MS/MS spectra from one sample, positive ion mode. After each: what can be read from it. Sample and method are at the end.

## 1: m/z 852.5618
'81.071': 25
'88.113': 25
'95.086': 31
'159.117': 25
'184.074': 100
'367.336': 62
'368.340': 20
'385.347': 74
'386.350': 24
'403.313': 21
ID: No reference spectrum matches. No confident formula. Low-mass fragments fit 95.086 C7H11+, 88.113 C5H14N+, 81.071 C6H9+. Retention 871 s.

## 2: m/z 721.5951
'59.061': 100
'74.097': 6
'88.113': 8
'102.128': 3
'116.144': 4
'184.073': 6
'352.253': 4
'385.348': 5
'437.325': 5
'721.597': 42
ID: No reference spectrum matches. Ranked ion formulas (unconfirmed): C39H81N2O9+ (92% of fragment height). Low-mass fragments fit 88.113 C5H14N+, 74.097 C4H12N+, 59.061 C2H7N2+. Retention 879 s.

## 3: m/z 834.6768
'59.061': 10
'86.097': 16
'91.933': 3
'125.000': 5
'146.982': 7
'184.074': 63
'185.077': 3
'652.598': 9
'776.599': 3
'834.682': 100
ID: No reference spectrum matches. No confident formula. Low-mass fragments fit 86.097 C5H12N+, 59.061 C2H7N2+. Retention 872 s.

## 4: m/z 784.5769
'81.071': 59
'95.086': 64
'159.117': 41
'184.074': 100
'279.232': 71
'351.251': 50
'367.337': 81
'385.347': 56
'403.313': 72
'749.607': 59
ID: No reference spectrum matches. No confident formula. Low-mass fragments fit 95.086 C7H11+, 81.071 C6H9+. Retention 868 s.

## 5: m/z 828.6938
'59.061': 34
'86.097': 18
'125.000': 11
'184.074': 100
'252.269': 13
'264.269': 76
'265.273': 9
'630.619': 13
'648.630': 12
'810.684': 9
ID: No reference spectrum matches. No confident formula. Precursor loses C6H12O6 to 648.630. Low-mass fragments fit 86.097 C5H12N+, 59.061 C2H7N2+. Retention 867 s.

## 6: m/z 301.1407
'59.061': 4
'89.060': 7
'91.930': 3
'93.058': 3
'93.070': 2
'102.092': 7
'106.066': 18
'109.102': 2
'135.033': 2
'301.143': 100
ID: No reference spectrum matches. No confident formula. Low-mass fragments fit 109.102 C8H13+, 106.066 C7H8N+, 89.060 C4H9O2+, 59.061 C2H7N2+. Commonly read as 89.060 (polyethylene glycol unit), though other structures fit. Retention 868 s.

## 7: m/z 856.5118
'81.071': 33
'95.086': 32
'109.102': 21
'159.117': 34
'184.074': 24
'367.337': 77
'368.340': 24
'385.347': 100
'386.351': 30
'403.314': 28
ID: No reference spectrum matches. No confident formula. Low-mass fragments fit 95.086 C7H11+, 81.071 C6H9+. Retention 882 s.

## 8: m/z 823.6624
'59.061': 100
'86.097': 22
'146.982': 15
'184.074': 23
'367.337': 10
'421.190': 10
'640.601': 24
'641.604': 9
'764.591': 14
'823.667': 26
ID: Ion formula probably C46H93N2NaO6P+. Estimated probability 0.66. Retention 868 s.
Fragment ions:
- 59.061: C2H7N2+
- 86.097: C5H12N+
- 764.591: C43H84NNaO6P+
- 823.667: C46H93N2NaO6P+ (precursor)

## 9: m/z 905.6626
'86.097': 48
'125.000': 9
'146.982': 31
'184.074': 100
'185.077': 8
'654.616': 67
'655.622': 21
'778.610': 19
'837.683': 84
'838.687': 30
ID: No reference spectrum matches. No confident formula. Low-mass fragments fit 86.097 C5H12N+. Retention 877 s.

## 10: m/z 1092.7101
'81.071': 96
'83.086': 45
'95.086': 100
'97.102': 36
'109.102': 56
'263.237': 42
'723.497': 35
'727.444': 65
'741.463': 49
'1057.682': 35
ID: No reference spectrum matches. No confident formula. Precursor loses H2O + NH3 to 1057.682. Low-mass fragments fit 97.102 C7H13+, 95.086 C7H11+, 83.086 C6H11+, 81.071 C6H9+. Retention 872 s.

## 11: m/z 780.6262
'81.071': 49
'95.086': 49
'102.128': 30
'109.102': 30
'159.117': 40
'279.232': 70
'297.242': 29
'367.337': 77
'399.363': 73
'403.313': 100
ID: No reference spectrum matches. No confident formula. Low-mass fragments fit 102.128 C6H16N+, 95.086 C7H11+, 81.071 C6H9+. Retention 871 s.

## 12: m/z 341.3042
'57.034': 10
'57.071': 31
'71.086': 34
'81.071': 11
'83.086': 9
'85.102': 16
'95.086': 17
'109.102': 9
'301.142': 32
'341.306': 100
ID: Ion formula probably C21H41O3+. Estimated probability 0.79. Retention 867 s.
Fragment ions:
- 57.034: C3H5O+
- 57.071: C4H9+
- 71.086: C5H11+
- 81.071: C6H9+
- 83.086: C6H11+
- 85.102: C6H13+
- 95.086: C7H11+
- 109.102: C8H13+
- 341.306: C21H41O3+ (precursor)

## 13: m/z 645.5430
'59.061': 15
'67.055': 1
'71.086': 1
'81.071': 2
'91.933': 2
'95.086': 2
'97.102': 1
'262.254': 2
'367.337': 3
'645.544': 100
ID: Ion formula probably C39H74NaO5+. Retention 869 s.

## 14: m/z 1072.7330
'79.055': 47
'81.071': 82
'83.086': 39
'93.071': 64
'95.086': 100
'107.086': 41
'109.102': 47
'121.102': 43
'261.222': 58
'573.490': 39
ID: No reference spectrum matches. No confident formula. Low-mass fragments fit 121.102 C9H13+, 107.086 C8H11+, 95.086 C7H11+, 93.071 C7H9+, 83.086 C6H11+, 81.071 C6H9+, 79.055 C6H7+. Retention 870 s.

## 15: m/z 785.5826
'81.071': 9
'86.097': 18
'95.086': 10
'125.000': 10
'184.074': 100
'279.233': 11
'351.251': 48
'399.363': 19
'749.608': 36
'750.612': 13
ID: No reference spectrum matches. No confident formula. Precursor loses HCl to 749.608. Low-mass fragments fit 95.086 C7H11+, 86.097 C5H12N+, 81.071 C6H9+. Retention 878 s.

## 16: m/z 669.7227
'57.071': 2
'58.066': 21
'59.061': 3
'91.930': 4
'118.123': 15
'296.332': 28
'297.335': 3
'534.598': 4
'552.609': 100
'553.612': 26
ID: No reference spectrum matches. No confident formula. Low-mass fragments fit 118.123 C6H16NO+, 58.066 C3H8N+. Retention 871 s.

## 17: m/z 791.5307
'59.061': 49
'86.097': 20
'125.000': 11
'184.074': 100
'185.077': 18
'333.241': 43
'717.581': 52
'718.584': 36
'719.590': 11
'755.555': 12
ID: Ion formula probably C41H77NO11P+. The selected precursor is its M+1 isotope peak. Retention 870 s.

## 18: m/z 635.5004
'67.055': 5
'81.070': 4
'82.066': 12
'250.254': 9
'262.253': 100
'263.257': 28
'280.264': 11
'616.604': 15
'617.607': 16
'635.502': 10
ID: The ion is C37H72KO5+. This ion alone may not settle the call. Some main peaks are unassigned, so the spectrum may be mixed. Retention 867 s.

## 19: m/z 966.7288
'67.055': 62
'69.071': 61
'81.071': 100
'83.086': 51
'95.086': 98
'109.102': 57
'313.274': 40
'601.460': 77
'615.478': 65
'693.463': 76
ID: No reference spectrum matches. No confident formula. Low-mass fragments fit 109.102 C8H13+, 95.086 C7H11+, 83.086 C6H11+, 81.071 C6H9+, 69.071 C5H9+, 67.055 C5H7+. Retention 870 s.

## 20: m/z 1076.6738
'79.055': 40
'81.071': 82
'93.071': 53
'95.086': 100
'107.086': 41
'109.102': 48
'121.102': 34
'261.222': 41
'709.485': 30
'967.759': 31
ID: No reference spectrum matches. No confident formula. Low-mass fragments fit 109.102 C8H13+, 95.086 C7H11+, 93.071 C7H9+, 81.071 C6H9+, 79.055 C6H7+. Retention 880 s.

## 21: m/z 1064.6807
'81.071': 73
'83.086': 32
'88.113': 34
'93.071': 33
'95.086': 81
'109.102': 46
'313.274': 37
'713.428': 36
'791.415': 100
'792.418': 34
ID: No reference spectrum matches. No confident formula. Low-mass fragments fit 95.086 C7H11+, 93.071 C7H9+, 88.113 C5H14N+, 83.086 C6H11+, 81.071 C6H9+. Retention 873 s.

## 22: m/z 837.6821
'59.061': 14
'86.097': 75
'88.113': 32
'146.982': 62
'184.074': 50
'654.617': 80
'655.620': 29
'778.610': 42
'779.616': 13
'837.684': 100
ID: Ion C47H95N2NaO6P+, likely [M+Na]+ of C47H95N2O6P; structure open. Likely class: Sphingolipids. Estimated probability 0.87. Retention 872 s.
Fragment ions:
- 59.061: C2H7N2+
- 86.097: C5H12N+
- 88.113: C5H14N+
- 778.610: C44H86NNaO6P+
- 837.684: C47H95N2NaO6P+ (precursor)

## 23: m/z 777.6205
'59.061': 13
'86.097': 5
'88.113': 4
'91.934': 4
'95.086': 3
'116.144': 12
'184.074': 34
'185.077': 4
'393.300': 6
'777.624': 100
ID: Ion formula probably C42H86N2O8P+. This ion alone may not settle the call. Estimated probability 0.73. Retention 873 s.
Fragment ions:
- 59.061: C2H7N2+
- 86.097: C5H12N+
- 88.113: C5H14N+
- 95.086: C7H11+
- 116.144: C7H18N+
- 777.624: C42H86N2O8P+ (precursor)

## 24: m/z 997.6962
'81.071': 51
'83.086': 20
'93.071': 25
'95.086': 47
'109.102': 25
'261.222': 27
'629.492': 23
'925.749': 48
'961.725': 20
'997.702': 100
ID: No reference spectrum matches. No confident formula. Precursor loses HCl to 961.725. Low-mass fragments fit 95.086 C7H11+, 93.071 C7H9+, 83.086 C6H11+, 81.071 C6H9+. Retention 874 s.

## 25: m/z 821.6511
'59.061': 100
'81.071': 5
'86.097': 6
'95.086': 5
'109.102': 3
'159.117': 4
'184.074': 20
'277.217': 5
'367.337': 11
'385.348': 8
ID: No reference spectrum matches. No confident formula. Low-mass fragments fit 86.097 C5H12N+, 81.071 C6H9+, 59.061 C2H7N2+. Retention 880 s.

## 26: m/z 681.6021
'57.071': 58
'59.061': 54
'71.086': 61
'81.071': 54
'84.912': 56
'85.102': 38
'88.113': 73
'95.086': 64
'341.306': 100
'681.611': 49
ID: Ion formula probably C42H81O6+. This scan alone may not settle the call. Estimated probability 0.73. Retention 869 s.
Fragment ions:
- 57.071: C4H9+
- 71.086: C5H11+
- 81.071: C6H9+
- 85.102: C6H13+
- 95.086: C7H11+
- 341.306: C21H41O3+
- 681.611: C42H81O6+ (precursor)

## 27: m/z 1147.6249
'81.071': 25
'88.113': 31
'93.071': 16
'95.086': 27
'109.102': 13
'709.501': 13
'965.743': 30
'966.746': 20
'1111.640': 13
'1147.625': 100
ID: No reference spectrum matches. No confident formula. Low-mass fragments fit 109.102 C8H13+, 95.086 C7H11+, 93.071 C7H9+, 88.113 C5H14N+, 81.071 C6H9+. Retention 881 s.

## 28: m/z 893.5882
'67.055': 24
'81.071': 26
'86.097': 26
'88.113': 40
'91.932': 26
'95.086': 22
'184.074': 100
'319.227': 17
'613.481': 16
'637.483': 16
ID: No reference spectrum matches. No confident formula. Low-mass fragments fit 95.086 C7H11+, 88.113 C5H14N+, 86.097 C5H12N+, 81.071 C6H9+, 67.055 C5H7+. Retention 882 s.

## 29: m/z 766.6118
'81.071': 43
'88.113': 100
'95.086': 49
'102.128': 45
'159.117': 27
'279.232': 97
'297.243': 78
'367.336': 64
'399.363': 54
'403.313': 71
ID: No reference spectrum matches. No confident formula. Low-mass fragments fit 102.128 C6H16N+, 95.086 C7H11+, 88.113 C5H14N+, 81.071 C6H9+. Retention 870 s.

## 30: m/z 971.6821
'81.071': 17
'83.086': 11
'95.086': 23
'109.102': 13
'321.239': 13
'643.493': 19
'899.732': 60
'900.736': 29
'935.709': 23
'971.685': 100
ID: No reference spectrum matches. No confident formula. Precursor loses HCl to 935.709. Low-mass fragments fit 95.086 C7H11+, 83.086 C6H11+, 81.071 C6H9+. Retention 871 s.

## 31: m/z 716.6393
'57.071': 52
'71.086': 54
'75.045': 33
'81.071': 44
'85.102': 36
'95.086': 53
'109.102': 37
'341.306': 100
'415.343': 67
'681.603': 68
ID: [M+NH4]+ of C42H82O7; a weak lead is CCCCCCCCCCCCCCCCCC(=O)OCC(O)COCC(CO)OC(=O)CCCCCCCCCCCCCCCCC or something close to it. Likely class: Glycerolipids. Estimated probability 0.52. Retention 878 s.
Possible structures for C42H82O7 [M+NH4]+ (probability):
- CCCCCCCCCCCCCCCCCC(=O)OCC(O)COCC(O)COC(=O)CCCCCCCCCCCCCCCCC (0.09)
- CCCCCCCCCCCCCCCCCC(=O)OCC(COCC(O)CO)OC(=O)CCCCCCCCCCCCCCCCC (0.07)
- CCCCCCCCCCCCCCCCCC(=O)OCC(O)COCC(CO)OC(=O)CCCCCCCCCCCCCCCCC (0.05)
- CCCCCCCCCCCCCCCCCC(=O)OC(CO)COCC(CO)OC(=O)CCCCCCCCCCCCCCCCC (0.03)
- something else (0.76)
Fragment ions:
- 57.071: C4H9+
- 71.086: C5H11+
- 75.045: C3H7O2+
- 81.071: C6H9+
- 85.102: C6H13+
- 95.086: C7H11+
- 109.102: C8H13+
- 341.306: C21H41O3+
- 415.343: C24H47O5+
- 681.603: C42H81O6+

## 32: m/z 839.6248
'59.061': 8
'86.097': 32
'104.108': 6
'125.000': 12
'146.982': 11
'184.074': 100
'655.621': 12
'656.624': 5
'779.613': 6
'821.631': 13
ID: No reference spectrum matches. No confident formula. Low-mass fragments fit 104.108 C5H14NO+, 86.097 C5H12N+, 59.061 C2H7N2+. Retention 879 s.

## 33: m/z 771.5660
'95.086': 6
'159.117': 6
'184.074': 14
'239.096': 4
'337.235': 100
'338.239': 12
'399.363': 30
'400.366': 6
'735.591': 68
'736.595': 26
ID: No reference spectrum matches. No confident formula. Precursor loses HCl to 735.591. Low-mass fragments fit 95.086 C7H11+. Retention 869 s.

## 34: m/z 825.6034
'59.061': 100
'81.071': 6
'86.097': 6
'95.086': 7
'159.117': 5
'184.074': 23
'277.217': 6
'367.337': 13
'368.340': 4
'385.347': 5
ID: Ion formula probably C44H87N2NaO8P+. This ion alone may not settle the call. Estimated probability 0.59. Retention 881 s.
Fragment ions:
- 59.061: C2H7N2+
- 81.071: C6H9+
- 86.097: C5H12N+
- 95.086: C7H11+
- 159.117: C12H15+

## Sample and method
Source: Homo sapiens
Mass spectrometer: Q-Exactive
Preparation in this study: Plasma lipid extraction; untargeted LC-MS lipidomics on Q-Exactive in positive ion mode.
Clinical group: normal control
Material: plasma
Method: positive mode LC-MS, Q-Exactive
Data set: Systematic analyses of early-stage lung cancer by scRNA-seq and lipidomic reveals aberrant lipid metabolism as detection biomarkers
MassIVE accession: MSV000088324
